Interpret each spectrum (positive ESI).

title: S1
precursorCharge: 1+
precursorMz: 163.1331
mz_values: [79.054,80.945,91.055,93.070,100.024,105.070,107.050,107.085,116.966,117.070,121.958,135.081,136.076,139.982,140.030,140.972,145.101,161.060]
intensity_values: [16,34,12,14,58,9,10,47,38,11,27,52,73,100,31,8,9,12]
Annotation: Ion formula probably C8H19O3+. The call may need more than this one scan. Some main peaks are unassigned, so the spectrum may be mixed. tR 3.3 min.

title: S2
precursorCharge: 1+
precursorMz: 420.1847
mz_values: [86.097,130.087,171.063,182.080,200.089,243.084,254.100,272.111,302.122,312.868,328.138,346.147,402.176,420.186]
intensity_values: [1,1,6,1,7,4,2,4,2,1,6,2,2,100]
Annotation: Mass differences fit H2O to 402.176. Tentative formulas, best first: C16H31NNaO10+, score 0.84. The first would be C16H31NO10 as [M+Na]+. Assuming C16H31NNaO10+: main product ions: 402.176 C16H29NNaO9+, 346.147 C13H25NNaO8+, 328.138 C13H23NNaO7+, 302.122 C11H21NNaO7+, 272.111 C10H19NNaO6+, 254.100 C10H17NNaO5+, 243.084 C9H16NaO6+, 200.089 C7H15NNaO4+, 182.080 C7H13NNaO3+, 171.063 C6H12NaO4+, 130.087 C6H12NO2+, 86.097 C5H12N+. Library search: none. tR 0.4 min.

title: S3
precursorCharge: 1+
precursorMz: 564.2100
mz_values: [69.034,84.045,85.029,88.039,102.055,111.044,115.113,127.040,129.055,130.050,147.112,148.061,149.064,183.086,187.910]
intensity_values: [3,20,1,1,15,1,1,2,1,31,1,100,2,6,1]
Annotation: Fragments with one fitting formula: 130.050 C5H8NO3+, 102.055 C4H8NO2+, 84.045 C4H6NO+. Tentative formulas, best first: C27H34NO12+, score 0.26. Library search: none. tR 0.3 min.

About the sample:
Organism: Rattus norvegicus
Instrument: Q Exactive
Study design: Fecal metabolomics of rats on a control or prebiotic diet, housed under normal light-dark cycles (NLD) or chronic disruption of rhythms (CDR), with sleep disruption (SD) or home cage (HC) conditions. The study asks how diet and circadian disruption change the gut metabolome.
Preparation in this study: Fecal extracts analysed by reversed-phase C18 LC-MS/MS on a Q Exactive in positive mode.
Setting: normal light-dark cycle
Treatment: prebiotic diet
Material: feces
Title: ONR Primary - Rat - fecal
Tags: ONR, Stool, metabolomics, sleep, GNPS
Accession: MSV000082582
